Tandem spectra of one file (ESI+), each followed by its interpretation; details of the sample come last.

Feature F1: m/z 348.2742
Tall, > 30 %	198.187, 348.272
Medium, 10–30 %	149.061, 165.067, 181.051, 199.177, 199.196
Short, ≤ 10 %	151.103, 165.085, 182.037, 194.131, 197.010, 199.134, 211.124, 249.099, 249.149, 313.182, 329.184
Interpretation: C18H38NO5+; most likely C18H37NO5 as [M+H]+. No structure assigned. A better scan would help confirm this. Eluted at 282 s.
Structure candidates for C18H37NO5 [M+H]+, most likely first: 0.21 CCCCCCCCCC(=O)NCCOCCOCCOCCO (in silico); 0.79 none of these

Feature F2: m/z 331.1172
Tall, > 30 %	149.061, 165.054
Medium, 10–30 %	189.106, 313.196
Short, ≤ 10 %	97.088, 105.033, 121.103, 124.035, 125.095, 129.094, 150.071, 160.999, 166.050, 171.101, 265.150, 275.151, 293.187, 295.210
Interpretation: Ion formula probably C18H19O6+. Eluted at 283 s.

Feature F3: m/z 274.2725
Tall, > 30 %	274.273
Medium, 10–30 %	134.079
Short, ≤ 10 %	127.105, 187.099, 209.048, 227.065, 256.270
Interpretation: Ion formula C16H36NO2+; adduct and structure open. A better scan would help confirm this. Eluted at 284 s.

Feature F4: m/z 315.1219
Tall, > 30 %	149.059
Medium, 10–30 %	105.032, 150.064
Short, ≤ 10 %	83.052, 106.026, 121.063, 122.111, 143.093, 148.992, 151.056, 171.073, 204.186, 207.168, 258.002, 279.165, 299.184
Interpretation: Likely Diethylene glycol dibenzoate, O=C(OCCOCCOC(=O)c1ccccc1)c1ccccc1 (C18H18O5, [M+H]+). A better scan would help confirm this. Eluted at 285 s.
Structure candidates for C18H18O5 [M+H]+, most likely first: 0.83 Diethylene glycol dibenzoate, O=C(OCCOCCOC(=O)c1ccccc1)c1ccccc1; 0.17 none of these

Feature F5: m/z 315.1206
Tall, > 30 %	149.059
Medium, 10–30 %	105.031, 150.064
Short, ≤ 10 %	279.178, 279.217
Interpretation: Likely Diethylene glycol dibenzoate, O=C(OCCOCCOC(=O)c1ccccc1)c1ccccc1 (C18H18O5, [M+H]+). A better scan would help confirm this. Eluted at 286 s.
Structure candidates for C18H18O5 [M+H]+, most likely first: 0.83 Diethylene glycol dibenzoate, O=C(OCCOCCOC(=O)c1ccccc1)c1ccccc1; 0.17 none of these

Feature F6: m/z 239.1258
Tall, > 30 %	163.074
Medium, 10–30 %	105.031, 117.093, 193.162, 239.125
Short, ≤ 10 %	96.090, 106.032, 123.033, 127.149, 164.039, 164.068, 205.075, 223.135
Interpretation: C13H19O4+; most likely C13H18O4 as [M+H]+. No structure assigned. Class: Benzene and substituted derivatives. A better scan would help confirm this. Eluted at 293 s.
Structure candidates for C13H18O4 [M+H]+, most likely first: 0.30 1-(2-hydroxypropoxy)propan-2-yl benzoate, CC(O)COCC(C)OC(=O)c1ccccc1; 0.11 3-(3-hydroxypropoxy)propyl benzoate, O=C(OCCCOCCCO)c1ccccc1; 0.05 2-(2-hydroxypropoxy)propyl benzoate, CC(O)COC(C)COC(=O)c1ccccc1; 0.05 1-(1-hydroxypropan-2-yloxy)propan-2-yl benzoate, CC(CO)OCC(C)OC(=O)c1ccccc1; 0.03 2-(1-hydroxypropan-2-yloxy)propyl benzoate, CC(CO)OC(C)COC(=O)c1ccccc1; 0.46 none of these

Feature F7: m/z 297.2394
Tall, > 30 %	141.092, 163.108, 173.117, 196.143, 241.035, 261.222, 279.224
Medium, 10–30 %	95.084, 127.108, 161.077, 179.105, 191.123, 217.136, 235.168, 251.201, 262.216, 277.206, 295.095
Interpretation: Ion formula C18H33O3+; adduct and structure open. A better scan would help confirm this. Much of the strong signal is not assigned to this ion. Eluted at 294 s.

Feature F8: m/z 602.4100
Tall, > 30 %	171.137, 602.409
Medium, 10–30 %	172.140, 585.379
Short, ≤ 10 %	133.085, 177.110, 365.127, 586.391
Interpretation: Fragments: 585.379 C28H57O12+, 171.137 C10H19O2+. [M+NH4]+ of C28H56O12; best candidate, uncertain: CCCCCCCC(=O)OCCOCCOCCOCCOCCOCCOCCOCCOCCOCCO. Eluted at 298 s.
Structure candidates for C28H56O12 [M+NH4]+, most likely first: 0.57 CCCCCCCC(=O)OCCOCCOCCOCCOCCOCCOCCOCCOCCOCCO; 0.19 CCCCC(CC)C(=O)OCCOCCOCCOCCOCCOCCOCCOCCOCCOCCO; 0.24 none of these

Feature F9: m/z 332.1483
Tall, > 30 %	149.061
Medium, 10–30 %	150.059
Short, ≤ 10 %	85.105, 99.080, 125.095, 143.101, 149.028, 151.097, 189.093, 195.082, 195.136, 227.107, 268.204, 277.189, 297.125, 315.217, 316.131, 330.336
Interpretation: Ion formula probably C18H22NO5+. A better scan would help confirm this. Eluted at 302 s.

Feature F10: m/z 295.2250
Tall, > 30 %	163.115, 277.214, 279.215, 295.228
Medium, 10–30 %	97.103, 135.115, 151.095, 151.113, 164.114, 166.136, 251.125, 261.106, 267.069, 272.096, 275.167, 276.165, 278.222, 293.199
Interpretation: Precursor loses H2O to 277.214. Peaks explained: 277.214 C18H29O2+, 135.115 C10H15+. Ion formula probably C18H31O3+. Eluted at 303 s.

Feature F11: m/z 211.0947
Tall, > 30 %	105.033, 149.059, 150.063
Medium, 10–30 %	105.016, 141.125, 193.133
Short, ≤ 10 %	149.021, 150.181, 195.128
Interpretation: Likely 2-(2-Hydroxyethoxy)ethyl benzoate, O=C(OCCOCCO)c1ccccc1 (C11H14O4, [M+H]+). Class: Benzene and substituted derivatives. A better scan would help confirm this. Eluted at 303 s.
Structure candidates for C11H14O4 [M+H]+, most likely first: 0.74 2-(2-Hydroxyethoxy)ethyl benzoate, O=C(OCCOCCO)c1ccccc1; 0.26 none of these

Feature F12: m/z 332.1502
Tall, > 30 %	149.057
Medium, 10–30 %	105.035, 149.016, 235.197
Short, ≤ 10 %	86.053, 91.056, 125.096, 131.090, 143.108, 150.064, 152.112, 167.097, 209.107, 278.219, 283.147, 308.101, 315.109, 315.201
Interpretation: Ion formula probably C18H22NO5+. A better scan would help confirm this. Much of the strong signal is not assigned to this ion. Eluted at 304 s.

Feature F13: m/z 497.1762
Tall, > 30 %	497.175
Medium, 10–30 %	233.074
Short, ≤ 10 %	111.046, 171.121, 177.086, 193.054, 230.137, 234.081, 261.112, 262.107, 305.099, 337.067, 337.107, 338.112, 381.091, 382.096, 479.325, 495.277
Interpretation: Ion formula C25H30NaO9+; adduct and structure open. A better scan would help confirm this. Eluted at 305 s.

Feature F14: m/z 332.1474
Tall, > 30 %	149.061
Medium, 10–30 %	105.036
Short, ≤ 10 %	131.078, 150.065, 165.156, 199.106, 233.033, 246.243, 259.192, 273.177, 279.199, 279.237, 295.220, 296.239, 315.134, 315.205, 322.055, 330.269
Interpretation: Ion formula probably C18H22NO5+. Eluted at 305 s.

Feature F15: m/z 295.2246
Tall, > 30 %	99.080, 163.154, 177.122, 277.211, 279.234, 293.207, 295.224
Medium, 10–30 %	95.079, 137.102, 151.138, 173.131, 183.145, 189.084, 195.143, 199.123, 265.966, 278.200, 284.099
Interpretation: Ion formula C18H31O3+; adduct and structure open. A better scan would help confirm this. Much of the strong signal is not assigned to this ion. Eluted at 305 s.

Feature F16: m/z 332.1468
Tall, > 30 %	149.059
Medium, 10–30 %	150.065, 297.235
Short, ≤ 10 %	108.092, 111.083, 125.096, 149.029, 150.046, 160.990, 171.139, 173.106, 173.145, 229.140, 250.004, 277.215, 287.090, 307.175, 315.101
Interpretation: Ion formula C18H22NO5+; adduct and structure open. A better scan would help confirm this. Eluted at 306 s.

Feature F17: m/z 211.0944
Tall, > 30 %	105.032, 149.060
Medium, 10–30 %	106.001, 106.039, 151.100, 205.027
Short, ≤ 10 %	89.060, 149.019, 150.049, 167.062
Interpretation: Likely 2-(2-Hydroxyethoxy)ethyl benzoate, O=C(OCCOCCO)c1ccccc1 (C11H14O4, [M+H]+). Class: Benzene and substituted derivatives. Eluted at 306 s.
Structure candidates for C11H14O4 [M+H]+, most likely first: 0.72 2-(2-Hydroxyethoxy)ethyl benzoate, O=C(OCCOCCO)c1ccccc1; 0.28 none of these

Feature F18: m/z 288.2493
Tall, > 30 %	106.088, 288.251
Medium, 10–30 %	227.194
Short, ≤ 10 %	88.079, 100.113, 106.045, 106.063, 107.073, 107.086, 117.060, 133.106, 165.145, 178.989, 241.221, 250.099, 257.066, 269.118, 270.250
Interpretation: Tentatively Lauryl diethanolamide, CCCCCCCCCCCC(=O)N(CCO)CCO or a related isomer (C16H33NO3, [M+H]+). Eluted at 311 s.
Structure candidates for C16H33NO3 [M+H]+, most likely first: 0.43 Lauryl diethanolamide, CCCCCCCCCCCC(=O)N(CCO)CCO; 0.57 none of these

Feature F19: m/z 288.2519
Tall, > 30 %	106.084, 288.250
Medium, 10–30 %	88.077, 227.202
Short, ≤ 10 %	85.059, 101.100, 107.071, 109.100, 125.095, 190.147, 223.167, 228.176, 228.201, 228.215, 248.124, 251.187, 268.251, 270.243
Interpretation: Precursor loses H2O to 270.243. [M+H]+ of C16H33NO3; probably Lauryl diethanolamide, CCCCCCCCCCCC(=O)N(CCO)CCO or a near isomer. Class: Fatty Acyls. A better scan would help confirm this. Eluted at 312 s.
Structure candidates for C16H33NO3 [M+H]+, most likely first: 0.39 Lauryl diethanolamide, CCCCCCCCCCCC(=O)N(CCO)CCO; 0.61 none of these

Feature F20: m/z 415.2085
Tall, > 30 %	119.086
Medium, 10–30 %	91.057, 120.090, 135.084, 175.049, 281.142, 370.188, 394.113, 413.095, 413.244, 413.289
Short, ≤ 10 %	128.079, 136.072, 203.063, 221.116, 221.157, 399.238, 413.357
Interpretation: C24H31O6+; most likely C24H30O6 as [M+H]+. No structure assigned. A better scan would help confirm this. Eluted at 312 s.

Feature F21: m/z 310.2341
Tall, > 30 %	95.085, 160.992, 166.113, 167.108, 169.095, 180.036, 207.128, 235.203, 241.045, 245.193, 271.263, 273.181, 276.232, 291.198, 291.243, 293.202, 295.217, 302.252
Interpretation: Precursor loses C2H5NO2 to 235.203. Ion formula C16H33NNaO3+; adduct and structure open. This ion alone may not settle the call. Much of the strong signal is not assigned to this ion. Eluted at 312 s.

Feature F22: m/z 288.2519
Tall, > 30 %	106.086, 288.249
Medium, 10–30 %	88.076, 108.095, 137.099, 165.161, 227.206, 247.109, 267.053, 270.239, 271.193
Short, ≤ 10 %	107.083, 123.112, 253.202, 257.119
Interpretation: By mass alone: 106.086 C4H12NO2+, 88.076 C4H10NO+. Formula: undetermined. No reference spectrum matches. Eluted at 313 s.

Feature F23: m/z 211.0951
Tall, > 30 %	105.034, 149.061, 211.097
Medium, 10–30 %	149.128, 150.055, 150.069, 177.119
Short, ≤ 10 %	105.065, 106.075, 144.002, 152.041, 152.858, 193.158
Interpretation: Likely 2-(2-Hydroxyethoxy)ethyl benzoate, O=C(OCCOCCO)c1ccccc1 (C11H14O4, [M+H]+). Class: Benzene and substituted derivatives. A better scan would help confirm this. Eluted at 315 s.
Structure candidates for C11H14O4 [M+H]+, most likely first: 0.74 2-(2-Hydroxyethoxy)ethyl benzoate, O=C(OCCOCCO)c1ccccc1; 0.26 none of these

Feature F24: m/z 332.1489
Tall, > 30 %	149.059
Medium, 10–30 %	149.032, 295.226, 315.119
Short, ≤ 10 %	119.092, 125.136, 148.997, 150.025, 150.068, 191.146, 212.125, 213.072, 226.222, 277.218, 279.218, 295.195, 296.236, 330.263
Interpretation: Main product ions: 315.119 C18H19O5+, 213.072 C17H9+, 149.059 C9H9O2+. Ion formula probably C18H22NO5+. Eluted at 316 s.

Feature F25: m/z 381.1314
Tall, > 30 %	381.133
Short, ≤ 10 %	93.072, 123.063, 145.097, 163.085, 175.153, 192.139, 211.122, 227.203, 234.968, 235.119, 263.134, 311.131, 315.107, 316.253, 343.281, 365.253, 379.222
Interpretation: Ion formula C20H22NaO6+; adduct and structure open. This ion alone may not settle the call. Eluted at 316 s.

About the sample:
Source given for the study: environmental samples
MS platform: maXis
Run details: treatment: cadaver decomposition; method: reverse phase C18, positive ESI, maXis II; setting: temperate forest facility; material: soil swab near human cadaver
Title: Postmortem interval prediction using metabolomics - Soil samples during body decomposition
